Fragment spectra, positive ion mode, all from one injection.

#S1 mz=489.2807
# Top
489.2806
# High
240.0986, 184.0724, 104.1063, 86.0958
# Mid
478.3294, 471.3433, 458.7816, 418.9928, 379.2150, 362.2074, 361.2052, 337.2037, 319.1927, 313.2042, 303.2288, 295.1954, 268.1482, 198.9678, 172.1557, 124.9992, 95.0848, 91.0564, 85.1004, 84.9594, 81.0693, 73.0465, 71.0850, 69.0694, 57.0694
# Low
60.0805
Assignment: Fragments with one fitting formula: 104.1063 C5H14NO+, 95.0848 C7H11+, 86.0958 C5H12N+, 85.1004 C6H13+, 81.0693 C6H9+, 71.0850 C5H11+, 69.0694 C5H9+, 60.0805 C3H10N+, 57.0694 C4H9+. Observed at 13.2 min.

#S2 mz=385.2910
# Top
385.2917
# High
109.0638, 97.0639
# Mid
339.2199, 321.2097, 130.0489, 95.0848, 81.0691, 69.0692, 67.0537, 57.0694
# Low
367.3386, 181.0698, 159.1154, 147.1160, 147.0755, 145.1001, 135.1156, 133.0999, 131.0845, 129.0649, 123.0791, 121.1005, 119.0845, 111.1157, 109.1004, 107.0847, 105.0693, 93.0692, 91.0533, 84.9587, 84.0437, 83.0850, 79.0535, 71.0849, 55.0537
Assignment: Fragments with one fitting formula: 159.1154 C12H15+, 147.1160 C11H15+, 147.0755 C5H11N2O3+, 145.1001 C11H13+, 135.1156 C10H15+, 133.0999 C10H13+, 131.0845 C10H11+, 130.0489 C5H8NO3+, 129.0649 C5H9N2O2+, 121.1005 C9H13+, 119.0845 C9H11+, 111.1157 C8H15+, 109.1004 C8H13+, 109.0638 C7H9O+, 107.0847 C8H11+, 105.0693 C8H9+, 97.0639 C6H9O+, 95.0848 C7H11+, 93.0692 C7H9+, 91.0533 C7H7+, 84.0437 C4H6NO+, 83.0850 C6H11+, 81.0691 C6H9+, 79.0535 C6H7+, 71.0849 C5H11+, 69.0692 C5H9+, 67.0537 C5H7+, 57.0694 C4H9+, 55.0537 C4H7+. Observed at 13.2 min.

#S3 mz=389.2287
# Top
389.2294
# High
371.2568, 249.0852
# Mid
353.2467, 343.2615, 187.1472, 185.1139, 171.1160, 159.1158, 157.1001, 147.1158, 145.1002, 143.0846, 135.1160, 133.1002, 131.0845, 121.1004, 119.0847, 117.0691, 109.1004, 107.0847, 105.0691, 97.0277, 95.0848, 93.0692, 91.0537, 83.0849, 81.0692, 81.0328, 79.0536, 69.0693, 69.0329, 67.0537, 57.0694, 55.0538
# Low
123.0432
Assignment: Ion C21H34NaO5+, likely [M+Na]+ of C21H34O5; structure open. Observed at 13.2 min.
Assigned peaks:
m/z 389.2294 C21H34NaO5+ precursor
m/z 187.1472 C14H19+
m/z 185.1139 C8H18NaO3+
m/z 171.1160 C13H15+
m/z 159.1158 C12H15+
m/z 157.1001 C12H13+
m/z 147.1158 C11H15+
m/z 145.1002 C11H13+
m/z 143.0846 C11H11+
m/z 135.1160 C10H15+
m/z 133.1002 C10H13+
m/z 131.0845 C10H11+
m/z 123.0432 C7H7O2+
m/z 121.1004 C9H13+
m/z 119.0847 C9H11+
m/z 117.0691 C9H9+
m/z 109.1004 C8H13+
m/z 107.0847 C8H11+
m/z 105.0691 C8H9+
m/z 97.0277 C5H5O2+
m/z 95.0848 C7H11+
m/z 93.0692 C7H9+
m/z 91.0537 C7H7+
m/z 83.0849 C6H11+
m/z 81.0692 C6H9+
m/z 81.0328 C5H5O+
m/z 79.0536 C6H7+
m/z 69.0693 C5H9+
m/z 69.0329 C4H5O+
m/z 67.0537 C5H7+
m/z 57.0694 C4H9+
m/z 55.0538 C4H7+
Ranked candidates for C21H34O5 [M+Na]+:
CC12CCC(O)CC1CCC1C2C(O)CC2(C)C1CCC2(O)C(=O)CO: 19%
CCCCCC(O)C=CC1C(O)CC2OC(=CCCCC(=O)OC)CC21: 4%
other: 77%

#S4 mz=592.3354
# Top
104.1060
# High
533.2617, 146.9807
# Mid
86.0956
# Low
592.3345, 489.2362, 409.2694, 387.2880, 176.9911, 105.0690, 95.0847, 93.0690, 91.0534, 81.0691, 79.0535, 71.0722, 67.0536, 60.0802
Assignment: Probably LPC 22:5, C30H52NO7P, as [M+Na]+. Observed at 13.1 min.
Assigned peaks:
m/z 592.3345 C30H52NNaO7P+ precursor
m/z 533.2617 C27H43NaO7P+
m/z 146.9807 C2H5NaO4P+
m/z 104.1060 C5H14NO+
m/z 86.0956 C5H12N+

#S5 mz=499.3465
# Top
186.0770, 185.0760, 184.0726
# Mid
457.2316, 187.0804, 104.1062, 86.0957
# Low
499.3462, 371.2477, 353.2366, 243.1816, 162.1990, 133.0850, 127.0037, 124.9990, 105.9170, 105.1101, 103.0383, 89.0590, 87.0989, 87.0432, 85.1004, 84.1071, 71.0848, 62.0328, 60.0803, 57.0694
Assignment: Fragments with one fitting formula: 104.1062 C5H14NO+, 86.0957 C5H12N+. Observed at 13.2 min.

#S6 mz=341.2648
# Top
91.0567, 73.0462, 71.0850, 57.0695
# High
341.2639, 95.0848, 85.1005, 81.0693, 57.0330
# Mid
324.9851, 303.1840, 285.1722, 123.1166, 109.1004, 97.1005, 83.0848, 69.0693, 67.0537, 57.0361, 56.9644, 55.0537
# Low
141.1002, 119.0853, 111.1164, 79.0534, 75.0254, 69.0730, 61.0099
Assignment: Ion formula probably C18H38NaO4+. Observed at 13.2 min.
Assigned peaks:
m/z 341.2639 C18H38NaO4+ precursor
m/z 123.1166 C9H15+
m/z 119.0853 C9H11+
m/z 111.1164 C8H15+
m/z 109.1004 C8H13+
m/z 97.1005 C7H13+
m/z 95.0848 C7H11+
m/z 85.1005 C6H13+
m/z 83.0848 C6H11+
m/z 81.0693 C6H9+
m/z 71.0850 C5H11+
m/z 69.0693 C5H9+
m/z 67.0537 C5H7+
m/z 57.0695 C4H9+
m/z 57.0330 C3H5O+
m/z 55.0537 C4H7+
Ranked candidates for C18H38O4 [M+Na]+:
1-O-(2R-hydroxy-pentadecyl)-glycerol, CCCCCCCCCCCCCC(O)COCC(O)CO: 15%
other: 85%

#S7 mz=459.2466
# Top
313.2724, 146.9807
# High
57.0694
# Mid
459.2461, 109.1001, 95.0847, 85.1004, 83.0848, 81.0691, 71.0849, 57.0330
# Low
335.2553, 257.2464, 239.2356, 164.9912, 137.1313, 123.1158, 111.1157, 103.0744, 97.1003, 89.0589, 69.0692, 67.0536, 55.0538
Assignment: Ion formula probably C21H41NaO7P+. Observed at 13.2 min.
Assigned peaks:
m/z 459.2461 C21H41NaO7P+ precursor
m/z 313.2724 C19H37O3+
m/z 146.9807 C2H5NaO4P+
m/z 109.1001 C8H13+
m/z 95.0847 C7H11+
m/z 85.1004 C6H13+
m/z 83.0848 C6H11+
m/z 81.0691 C6H9+
m/z 71.0849 C5H11+
m/z 69.0692 C5H9+
m/z 57.0694 C4H9+
m/z 57.0330 C3H5O+
Ranked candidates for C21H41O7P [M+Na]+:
CCCCCCCCCCCCCCCC(=O)OCC(O)COP1(=O)OCCO1 (in silico): 12%
other: 88%

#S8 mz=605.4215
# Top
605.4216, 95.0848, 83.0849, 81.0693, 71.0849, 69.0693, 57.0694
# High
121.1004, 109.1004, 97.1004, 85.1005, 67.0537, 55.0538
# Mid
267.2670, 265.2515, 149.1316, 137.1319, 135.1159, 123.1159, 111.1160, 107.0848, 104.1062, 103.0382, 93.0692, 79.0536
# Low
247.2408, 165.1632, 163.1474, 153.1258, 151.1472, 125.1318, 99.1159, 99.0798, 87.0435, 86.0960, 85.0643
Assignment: Likely Polidocanol, CCCCCCCCCCCCOCCOCCOCCOCCOCCOCCOCCOCCOCCO or a close isomer (C30H62O10, [M+Na]+). Another ion of the same compound would help confirm this. Observed at 13.1 min.
Assigned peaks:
m/z 605.4216 C30H62NaO10+ precursor
m/z 267.2670 C18H35O+
m/z 265.2515 C18H33O+
m/z 247.2408 C18H31+
m/z 165.1632 C12H21+
m/z 163.1474 C12H19+
m/z 151.1472 C11H19+
m/z 149.1316 C11H17+
m/z 137.1319 C10H17+
m/z 135.1159 C10H15+
m/z 123.1159 C9H15+
m/z 121.1004 C9H13+
m/z 111.1160 C8H15+
m/z 109.1004 C8H13+
m/z 107.0848 C8H11+
m/z 103.0382 C4H7O3+
m/z 99.0798 C6H11O+
m/z 97.1004 C7H13+
m/z 95.0848 C7H11+
m/z 93.0692 C7H9+
m/z 87.0435 C4H7O2+
m/z 85.1005 C6H13+
m/z 85.0643 C5H9O+
m/z 83.0849 C6H11+
m/z 81.0693 C6H9+
m/z 79.0536 C6H7+
m/z 71.0849 C5H11+
m/z 69.0693 C5H9+
m/z 67.0537 C5H7+
m/z 57.0694 C4H9+
m/z 55.0538 C4H7+

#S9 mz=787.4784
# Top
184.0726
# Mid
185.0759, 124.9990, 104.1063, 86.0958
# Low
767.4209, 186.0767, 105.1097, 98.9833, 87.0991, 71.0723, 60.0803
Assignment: Fragments with one fitting formula: 104.1063 C5H14NO+, 86.0958 C5H12N+. Observed at 13.1 min.

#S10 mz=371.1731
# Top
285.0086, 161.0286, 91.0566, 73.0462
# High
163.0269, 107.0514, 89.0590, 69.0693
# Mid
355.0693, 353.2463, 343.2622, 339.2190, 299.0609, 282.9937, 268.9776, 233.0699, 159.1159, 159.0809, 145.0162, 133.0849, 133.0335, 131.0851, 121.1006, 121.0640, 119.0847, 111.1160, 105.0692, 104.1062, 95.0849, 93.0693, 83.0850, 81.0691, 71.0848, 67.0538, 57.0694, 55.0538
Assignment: Fragments with one fitting formula: 159.1159 C12H15+, 133.0849 C6H13O3+, 131.0851 C10H11+, 121.1006 C9H13+, 121.0640 C8H9O+, 119.0847 C9H11+, 111.1160 C8H15+, 105.0692 C8H9+, 104.1062 C5H14NO+, 95.0849 C7H11+, 93.0693 C7H9+, 89.0590 C4H9O2+, 83.0850 C6H11+, 81.0691 C6H9+, 71.0848 C5H11+, 69.0693 C5H9+, 67.0538 C5H7+, 57.0694 C4H9+, 55.0538 C4H7+. Observed at 13.1 min.

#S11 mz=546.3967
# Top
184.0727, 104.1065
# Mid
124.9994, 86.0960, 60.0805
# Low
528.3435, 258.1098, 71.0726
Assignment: Fragments with one fitting formula: 104.1065 C5H14NO+, 86.0960 C5H12N+, 60.0805 C3H10N+. Observed at 13.2 min.

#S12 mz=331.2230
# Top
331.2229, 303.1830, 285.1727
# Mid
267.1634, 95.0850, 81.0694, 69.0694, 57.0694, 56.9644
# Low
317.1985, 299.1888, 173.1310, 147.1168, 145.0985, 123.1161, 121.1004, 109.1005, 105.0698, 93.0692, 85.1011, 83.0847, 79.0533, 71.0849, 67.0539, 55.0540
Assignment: Ion formula probably C19H32NaO3+. Another ion of the same compound would help confirm this. Some main peaks are unassigned, so the spectrum may be mixed. Observed at 13.2 min.

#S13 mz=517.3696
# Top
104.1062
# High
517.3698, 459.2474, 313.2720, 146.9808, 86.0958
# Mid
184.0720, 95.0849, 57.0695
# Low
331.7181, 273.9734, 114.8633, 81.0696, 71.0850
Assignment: Fragments with one fitting formula: 104.1062 C5H14NO+, 95.0849 C7H11+, 86.0958 C5H12N+, 57.0695 C4H9+. Observed at 13.2 min.

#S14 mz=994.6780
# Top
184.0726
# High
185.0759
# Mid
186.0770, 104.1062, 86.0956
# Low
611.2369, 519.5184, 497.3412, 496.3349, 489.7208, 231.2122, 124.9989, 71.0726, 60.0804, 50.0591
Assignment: Fragments with one fitting formula: 104.1062 C5H14NO+, 86.0956 C5H12N+. Observed at 13.2 min.

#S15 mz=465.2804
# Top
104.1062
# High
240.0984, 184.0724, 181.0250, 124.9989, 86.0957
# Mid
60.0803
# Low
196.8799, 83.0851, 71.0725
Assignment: Fragments with one fitting formula: 104.1062 C5H14NO+, 86.0957 C5H12N+, 60.0803 C3H10N+. Observed at 13.2 min.

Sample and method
Organism or sample type: Homo sapiens
Acquired on: Orbitrap Fusion Lumos
Study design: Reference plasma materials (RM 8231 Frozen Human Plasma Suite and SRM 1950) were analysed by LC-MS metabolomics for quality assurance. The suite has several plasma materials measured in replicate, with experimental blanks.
This injection: material: plasma (NIST SRM 1950); method: C18 HSS T3, positive mode; extract: cold ethanol protein precipitation
Project: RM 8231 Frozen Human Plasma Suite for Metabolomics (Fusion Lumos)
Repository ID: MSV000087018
